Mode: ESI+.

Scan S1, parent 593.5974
310.310:100[C20H40NO+] 309.326:32[C20H41N2+] 327.337:20[C20H43N2O+] 593.598:8[precursor] 282.279:2 338.342:2
What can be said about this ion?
[M+H]+ of C38H76N2O2; probably CCCCCCCCCCCCCCCCCC(=O)NCCNC(=O)CCCCCCCCCCCCCCCCC or a near isomer. Class: Fatty Acyls. Estimated probability 0.75. It comes off at 7.3 min.
Possible structures for C38H76N2O2 [M+H]+ (probability): 0.75 CCCCCCCCCCCCCCCCCC(=O)NCCNC(=O)CCCCCCCCCCCCCCCCC | 0.25 other

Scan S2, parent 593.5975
310.310:100[C20H40NO+] 309.326:30[C20H41N2+] 327.337:19[C20H43N2O+] 593.597:7[precursor] 282.278:2 338.341:1
Identity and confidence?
[M+H]+ of C38H76N2O2; probably CCCCCCCCCCCCCCCCCC(=O)NCCNC(=O)CCCCCCCCCCCCCCCCC or a near isomer. Class: Fatty Acyls. Estimated probability 0.75. It comes off at 7.4 min.
Possible structures for C38H76N2O2 [M+H]+ (probability): 0.75 CCCCCCCCCCCCCCCCCC(=O)NCCNC(=O)CCCCCCCCCCCCCCCCC | 0.25 other

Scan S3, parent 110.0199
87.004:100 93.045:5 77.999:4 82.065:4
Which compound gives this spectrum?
Reads as magnesium adduct ion (MgC2H4N3O+). This scan alone may not settle the call. Estimated probability 0.90. It comes off at 7.4 min.

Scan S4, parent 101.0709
101.071:100[precursor] 84.045:5[C4H6NO+ (NH3 lost)] 76.007:3
Identity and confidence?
C4H9N2O+; most likely C4H8N2O as [M+H]+. No structure assigned. Estimated probability 0.81. It comes off at 7.4 min.

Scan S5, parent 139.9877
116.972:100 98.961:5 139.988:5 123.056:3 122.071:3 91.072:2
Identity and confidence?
Reads as inorganic or metal-containing ion. Estimated probability 0.65. It comes off at 7.4 min.

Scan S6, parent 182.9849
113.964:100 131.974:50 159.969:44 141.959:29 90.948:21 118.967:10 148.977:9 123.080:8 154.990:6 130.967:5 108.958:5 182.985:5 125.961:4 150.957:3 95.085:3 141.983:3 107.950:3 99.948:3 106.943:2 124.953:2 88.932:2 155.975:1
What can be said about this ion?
Reads as inorganic or metal-containing ion. Estimated probability 0.80. It comes off at 7.4 min.

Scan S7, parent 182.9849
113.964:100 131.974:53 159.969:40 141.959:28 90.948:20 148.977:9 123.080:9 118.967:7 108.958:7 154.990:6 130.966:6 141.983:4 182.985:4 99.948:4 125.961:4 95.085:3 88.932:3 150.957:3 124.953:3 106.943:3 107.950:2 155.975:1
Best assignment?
Reads as inorganic or metal-containing ion. Estimated probability 0.80. It comes off at 7.5 min.

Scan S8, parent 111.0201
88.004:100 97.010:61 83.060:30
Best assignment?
Tentative composition C2H8O3P+. It comes off at 7.4 min.

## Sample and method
Organism: Homo sapiens
Instrument: Q Exactive
Extract: methanol-water (1:1)
Clinical group: no disease reported
Method: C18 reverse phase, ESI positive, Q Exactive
Material: tooth powder
Data set: phase2 1000 teeth
Accession: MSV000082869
